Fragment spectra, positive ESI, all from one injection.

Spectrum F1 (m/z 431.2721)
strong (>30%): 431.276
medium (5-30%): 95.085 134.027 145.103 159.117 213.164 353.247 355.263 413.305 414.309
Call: By mass alone: 159.117 C12H15+, 95.085 C7H11+. No confident formula. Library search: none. RT = 4.1 min

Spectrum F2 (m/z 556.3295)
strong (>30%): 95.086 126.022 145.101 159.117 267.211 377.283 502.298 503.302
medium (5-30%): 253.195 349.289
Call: Likely formula C29H49NO7S ([M+H]+, ion C29H50NO7S+). Class: Steroids and steroid derivatives. RT = 4.2 min.
Peak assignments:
  502.298: C29H44NO4S+ (3 H2O lost)
  377.283: C27H37O+ (C2H13NO6S lost)
  349.289: C26H37+
  267.211: C20H27+
  253.195: C19H25+
  159.117: C12H15+
  145.101: C11H13+
  126.022: C2H8NO3S+
  95.086: C7H11+

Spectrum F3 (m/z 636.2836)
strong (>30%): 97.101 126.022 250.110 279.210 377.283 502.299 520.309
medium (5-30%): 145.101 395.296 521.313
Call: Ion formula probably C29H50NO10S2+. A better scan would help confirm this. RT = 4.2 min.
Peak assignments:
  520.309: C25H46NO10+ (C4H4S2 lost)
  502.299: C25H44NO9+ (C4H6OS2 lost)
  377.283: C27H37O+
  279.210: C21H27+
  250.110: C10H20NO4S+
  145.101: C11H13+
  126.022: C2H8NO3S+
  97.101: C7H13+

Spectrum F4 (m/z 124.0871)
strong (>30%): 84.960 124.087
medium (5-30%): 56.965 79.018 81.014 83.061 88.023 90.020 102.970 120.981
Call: Ion formula probably C6H10N3+. Another ion of the same compound would help confirm this. RT = 4.2 min

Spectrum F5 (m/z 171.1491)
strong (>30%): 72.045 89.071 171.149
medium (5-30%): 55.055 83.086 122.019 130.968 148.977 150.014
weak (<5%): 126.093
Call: Tentatively 3-Cyclohexyl-1,1-dimethylurea, CN(C)C(=O)NC1CCCCC1 (C9H18N2O, [M+H]+). RT = 4.2 min.
Peak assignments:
  171.149: C9H19N2O+ precursor
  89.071: C3H9N2O+ (C6H10 lost)
  83.086: C6H11+ (C3H8N2O lost)
  72.045: C3H6NO+ (C6H13N lost)
  55.055: C4H7+ (C5H12N2O lost)
Ranked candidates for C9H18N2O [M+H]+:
  3-Cyclohexyl-1,1-dimethylurea, CN(C)C(=O)NC1CCCCC1 62%
  other 38%

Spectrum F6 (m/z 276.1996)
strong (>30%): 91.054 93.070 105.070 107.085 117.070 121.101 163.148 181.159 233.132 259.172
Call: Ion formula probably C14H30NO2S+. A better scan would help confirm this. RT = 4.2 min.
Peak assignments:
  259.172: C14H27O2S+ (NH3 lost)
  181.159: C12H21O+ (C2H9NOS lost)
  163.148: C12H19+ (C2H11NO2S lost)
  121.101: C9H13+ (C5H17NO2S lost)
  117.070: C9H9+ (C5H21NO2S lost)
  107.085: C8H11+ (C6H19NO2S lost)
  105.070: C8H9+ (C6H21NO2S lost)
  93.070: C7H9+ (C7H21NO2S lost)
  91.054: C7H7+ (C7H23NO2S lost)

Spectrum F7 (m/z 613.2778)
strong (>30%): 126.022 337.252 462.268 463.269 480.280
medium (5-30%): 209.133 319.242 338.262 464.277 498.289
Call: Tentatively 3-Sulfocholyltaurine, CC(CCC(=O)NCCS(=O)(=O)O)C1CCC2C3C(O)CC4CC(OS(=O)(=O)O)CCC4(C)C3CC(O)C12C or a related isomer (C26H45NO10S2, [M+NH4]+). Class: Steroids and steroid derivatives. RT = 4.2 min.
Peak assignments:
  498.289: C23H48NO6S2+ (C3HNO4 lost)
  126.022: C2H8NO3S+
Ranked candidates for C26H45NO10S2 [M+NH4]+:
  3-Sulfocholyltaurine, CC(CCC(=O)NCCS(=O)(=O)O)C1CCC2C3C(O)CC4CC(OS(=O)(=O)O)CCC4(C)C3CC(O)C12C 28%
  CC(CCC(=O)NCCS(=O)(=O)O)C1CCC2C3C(OS(=O)(=O)O)CC4CC(O)CCC4(C)C3CC(O)C12C 14%
  CC(CCC(=O)NCCS(=O)(=O)O)C1CCC2C3C(O)CC4CC(O)CCC4(C)C3CC(OS(=O)(=O)O)C12C (in silico) 3%
  other 55%

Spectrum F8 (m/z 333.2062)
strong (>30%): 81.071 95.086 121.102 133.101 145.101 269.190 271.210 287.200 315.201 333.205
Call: Ion formula C20H29O4+; adduct and structure open. RT = 4.2 min

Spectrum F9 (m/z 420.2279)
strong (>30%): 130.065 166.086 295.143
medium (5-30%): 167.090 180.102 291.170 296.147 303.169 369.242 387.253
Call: Likely formula C25H29N3O3 ([M+H]+, ion C25H30N3O3+). RT = 4.2 min.
Peak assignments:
  303.169: C17H23N2O3+ (C8H7N lost)
  295.143: C18H19N2O2+ (C7H11NO lost)
  291.170: C16H23N2O3+ (C9H7N lost)
  180.102: C10H14NO2+
  166.086: C9H12NO2+
  130.065: C9H8N+

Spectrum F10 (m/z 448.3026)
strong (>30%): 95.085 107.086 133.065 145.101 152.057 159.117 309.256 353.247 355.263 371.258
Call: Likely formula C26H41NO5 ([M+H]+, ion C26H42NO5+). Class: Steroids and steroid derivatives. RT = 4.3 min.
Peak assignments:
  371.258: C24H35O3+ (C2H7NO2 lost)
  355.263: C24H35O2+ (C2H7NO3 lost)
  353.247: C24H33O2+ (C2H9NO3 lost)
  309.256: C23H33+ (C3H9NO5 lost)
  159.117: C12H15+
  145.101: C11H13+
  133.065: C9H9O+
  107.086: C8H11+
  95.085: C7H11+
Ranked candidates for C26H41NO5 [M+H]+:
  CC(CCC(=O)NCC(=O)O)C1CCC2C3CCC4CC(O)CCC4(C)C3CC(=O)C12C (in silico) 14%
  other 86%

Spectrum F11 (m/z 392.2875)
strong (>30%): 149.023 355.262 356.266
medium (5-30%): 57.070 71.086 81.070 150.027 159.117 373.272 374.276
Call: Ion formula C24H39O4+; adduct and structure open. Class: Steroids and steroid derivatives. The selected precursor is its M+1 isotope peak. RT = 4.3 min

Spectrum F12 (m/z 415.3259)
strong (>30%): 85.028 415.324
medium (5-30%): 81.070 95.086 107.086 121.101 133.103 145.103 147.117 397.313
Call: Likely the lipid CAR 16:1;O (C23H43NO5, [M+H]+). The selected precursor is its M+1 isotope peak. RT = 4.3 min

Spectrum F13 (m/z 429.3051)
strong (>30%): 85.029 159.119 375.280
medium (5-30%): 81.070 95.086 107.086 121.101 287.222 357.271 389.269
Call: Ion formula probably C21H41N4O5+. This spectrum alone may not be enough to confirm it. RT = 4.3 min.
Peak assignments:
  287.222: C16H31O4+ (C5H10N4O lost)
  121.101: C9H13+
  107.086: C8H11+
  95.086: C7H11+
  85.029: C4H5O2+
  81.070: C6H9+

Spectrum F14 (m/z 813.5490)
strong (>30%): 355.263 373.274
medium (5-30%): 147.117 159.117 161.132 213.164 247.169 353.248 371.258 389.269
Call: Ion formula C48H77O10+; adduct and structure open. A better scan would help confirm this. RT = 4.3 min.
Peak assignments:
  389.269: C24H37O4+
  373.274: C24H37O3+
  371.258: C24H35O3+
  355.263: C24H35O2+
  353.248: C24H33O2+
  247.169: C16H23O2+
  213.164: C16H21+
  161.132: C12H17+
  159.117: C12H15+
  147.117: C11H15+

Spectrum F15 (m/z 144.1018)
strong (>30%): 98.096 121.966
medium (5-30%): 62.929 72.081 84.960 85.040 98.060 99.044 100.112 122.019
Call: Ion formula C7H14NO2+; adduct and structure open. Much of the strong signal is not assigned to this ion. RT = 4.3 min

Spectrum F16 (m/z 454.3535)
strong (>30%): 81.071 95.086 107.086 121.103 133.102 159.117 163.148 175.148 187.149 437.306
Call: Ion formula probably C26H48NO5+. RT = 4.3 min.
Peak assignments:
  187.149: C14H19+
  175.148: C13H19+
  163.148: C12H19+
  159.117: C12H15+
  133.102: C10H13+
  107.086: C8H11+
  95.086: C7H11+
  81.071: C6H9+

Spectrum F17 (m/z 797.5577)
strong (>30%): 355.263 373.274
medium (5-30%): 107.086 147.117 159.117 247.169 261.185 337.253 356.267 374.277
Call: By mass alone: 159.117 C12H15+, 147.117 C11H15+, 107.086 C8H11+. No confident formula. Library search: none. RT = 4.3 min

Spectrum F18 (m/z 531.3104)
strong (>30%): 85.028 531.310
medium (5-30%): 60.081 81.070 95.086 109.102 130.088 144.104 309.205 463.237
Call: By mass alone: 109.102 C8H13+, 95.086 C7H11+, 85.028 C4H5O2+, 81.070 C6H9+, 60.081 C3H10N+. Often a marker: 85.028 (the acylcarnitine marker); isomers are possible. No confident formula. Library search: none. RT = 4.4 min

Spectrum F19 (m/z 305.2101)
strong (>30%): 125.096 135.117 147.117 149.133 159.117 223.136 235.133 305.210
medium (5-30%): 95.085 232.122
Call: Ion formula C19H29O3+; adduct and structure open. RT = 4.4 min.
Peak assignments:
  305.210: C19H29O3+ precursor
  235.133: C14H19O3+ (C5H10 lost)
  159.117: C12H15+ (C7H14O3 lost)
  149.133: C11H17+ (C8H12O3 lost)
  147.117: C11H15+ (C8H14O3 lost)
  135.117: C10H15+ (C9H14O3 lost)
  125.096: C8H13O+ (C11H16O2 lost)
  95.085: C7H11+

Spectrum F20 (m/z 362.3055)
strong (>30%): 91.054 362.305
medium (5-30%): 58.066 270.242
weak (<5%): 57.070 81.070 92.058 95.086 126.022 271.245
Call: Likely C[N+](C)(CCCCCCCCCCCCCC(=O)O)Cc1ccccc1 or a close isomer (C23H40NO2, [M]+). Class: Benzene and substituted derivatives. RT = 4.4 min.
Peak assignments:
  362.305: C23H40NO2+ precursor
  270.242: C16H32NO2+ (C7H8 lost)
  91.054: C7H7+
  58.066: C3H8N+
Ranked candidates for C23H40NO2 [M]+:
  C[N+](C)(CCCCCCCCCCCCCC(=O)O)Cc1ccccc1 77%
  other 23%

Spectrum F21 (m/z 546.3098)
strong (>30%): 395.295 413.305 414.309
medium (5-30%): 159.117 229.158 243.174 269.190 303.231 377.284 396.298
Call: Ion formula probably C27H48NO8S+. RT = 4.4 min

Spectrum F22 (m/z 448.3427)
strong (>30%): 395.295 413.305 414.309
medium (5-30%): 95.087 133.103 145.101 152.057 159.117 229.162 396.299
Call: Tentatively CC(CCCC(C)C1CCC2C3C(O)CC4=CC(=O)CCC4(C)C3CCC12C)C(=O)O or a related isomer (C27H42O4, [M+NH4]+). Class: Steroids and steroid derivatives. RT = 4.4 min.
Peak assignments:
  413.305: C27H41O3+ (H2O + NH3 lost)
  395.295: C27H39O2+ (2 H2O + NH3 lost)
  159.117: C12H15+
  145.101: C11H13+
  95.087: C7H11+
Ranked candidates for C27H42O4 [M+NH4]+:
  CC(CCCC(C)C1CCC2C3C(O)CC4=CC(=O)CCC4(C)C3CCC12C)C(=O)O 28%
  other 72%

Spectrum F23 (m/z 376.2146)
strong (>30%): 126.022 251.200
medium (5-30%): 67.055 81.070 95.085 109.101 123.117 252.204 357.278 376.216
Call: A weak lead: FA 16:2;O amide of taurine, C18H33NO5S, [M+H]+. RT = 4.4 min.
Peak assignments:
  376.216: C18H34NO5S+ precursor
  251.200: C16H27O2+ (C2H7NO3S lost)
  126.022: C2H8NO3S+
  123.117: C9H15+
  109.101: C8H13+
  95.085: C7H11+
  81.070: C6H9+
  67.055: C5H7+

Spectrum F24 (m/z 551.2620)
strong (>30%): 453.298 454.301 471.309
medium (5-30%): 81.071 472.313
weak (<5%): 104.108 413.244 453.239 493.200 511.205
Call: Ion formula probably C27H44NaO8S+. RT = 4.4 min.
Peak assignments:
  471.309: C27H44NaO5+ (SO3 lost)
  453.298: C27H42NaO4+ (H2O4S lost)
  81.071: C6H9+

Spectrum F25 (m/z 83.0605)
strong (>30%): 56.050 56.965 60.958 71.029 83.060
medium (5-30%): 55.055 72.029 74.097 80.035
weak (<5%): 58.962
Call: Ion formula C4H7N2+; adduct and structure open. A better scan would help confirm this. RT = 4.4 min

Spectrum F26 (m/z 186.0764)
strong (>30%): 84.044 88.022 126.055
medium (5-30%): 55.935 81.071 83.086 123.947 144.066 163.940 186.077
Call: Ion formula probably C8H12NO4+. RT = 4.5 min.
Peak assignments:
  186.077: C8H12NO4+ precursor
  144.066: C6H10NO3+ (C2H2O lost)
  126.055: C6H8NO2+ (C2H4O2 lost)
  84.044: C4H6NO+ (C4H6O3 lost)
  83.086: C6H11+ (C2HNO4 lost)
  81.071: C6H9+ (C2H3NO4 lost)

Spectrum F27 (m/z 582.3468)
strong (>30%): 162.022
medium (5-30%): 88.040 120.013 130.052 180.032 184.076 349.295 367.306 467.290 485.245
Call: By mass alone: 88.040 C3H6NO2+. No confident formula. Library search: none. RT = 4.5 min

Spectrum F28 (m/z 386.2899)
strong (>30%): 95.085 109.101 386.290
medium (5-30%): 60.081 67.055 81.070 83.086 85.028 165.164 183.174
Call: Likely formula C21H39NO5 ([M+H]+, ion C21H40NO5+). RT = 4.5 min.
Peak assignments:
  386.290: C21H40NO5+ precursor
  183.174: C12H23O+
  165.164: C12H21+
  109.101: C8H13+
  95.085: C7H11+
  85.028: C4H5O2+
  83.086: C6H11+
  81.070: C6H9+
  67.055: C5H7+
  60.081: C3H10N+

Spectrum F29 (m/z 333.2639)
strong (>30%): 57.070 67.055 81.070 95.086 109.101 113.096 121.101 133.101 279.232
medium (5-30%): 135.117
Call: Likely formula C18H36O5 ([M+H]+, ion C18H37O5+). Class: Fatty Acyls. RT = 4.5 min.
Peak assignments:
  279.232: C18H31O2+ (3 H2O lost)
  135.117: C10H15+ (C8H22O5 lost)
  133.101: C10H13+
  121.101: C9H13+
  113.096: C7H13O+
  109.101: C8H13+
  95.086: C7H11+
  81.070: C6H9+
  67.055: C5H7+
  57.070: C4H9+
Ranked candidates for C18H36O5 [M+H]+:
  9,11,12-trihydroxyoctadecanoic acid, CCCCCCC(O)C(O)CC(O)CCCCCCCC(=O)O 9%
  10,11,12-trihydroxyoctadecanoic acid, CCCCCCC(O)C(O)C(O)CCCCCCCCC(=O)O 6%
  9,10,12-trihydroxyoctadecanoic acid, CCCCCCC(O)CC(O)C(O)CCCCCCCC(=O)O 5%
  other 80%

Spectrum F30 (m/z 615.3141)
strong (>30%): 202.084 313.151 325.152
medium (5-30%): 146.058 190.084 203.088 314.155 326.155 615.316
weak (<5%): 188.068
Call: [M+Na]+ of C33H44N4O6, probably Urobilinogen, CCC1=C(C)C(Cc2[nH]c(Cc3[nH]c(CC4NC(=O)C(C)=C4CC)c(C)c3CCC(=O)O)c(CCC(=O)O)c2C)NC1=O. Class: Tetrapyrroles and derivatives. RT = 4.5 min.
Peak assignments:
  615.316: C33H44N4NaO6+ precursor
  202.084: C10H13NNaO2+
  190.084: C9H13NNaO2+
  146.058: C7H9NNaO+
Ranked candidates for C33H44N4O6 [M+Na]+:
  Urobilinogen, CCC1=C(C)C(Cc2[nH]c(Cc3[nH]c(CC4NC(=O)C(C)=C4CC)c(C)c3CCC(=O)O)c(CCC(=O)O)c2C)NC1=O 73%
  CCC1=C(C)C(Cc2[nH]c(Cc3[nH]c(CC4NC(=O)C(CC)=C4C)c(C)c3CCC(=O)O)c(CCC(=O)O)c2C)NC1=O 8%
  other 19%

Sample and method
Organism: Mus musculus
MS platform: Q-Exactive
Preparation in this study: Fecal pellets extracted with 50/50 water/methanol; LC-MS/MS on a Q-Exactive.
Medium: high-fat diet
Time: collection 16
Extract: 50/50 water/methanol
Cage: 4
Dose: 8 weeks
Setting: On counter
Latitude and longitude as deposited: 32.84 N, 117.26 W
Treatment: room air control
Genotype: LDLR knockout
Material: feces
Title: Mouse Fecal Metabolites
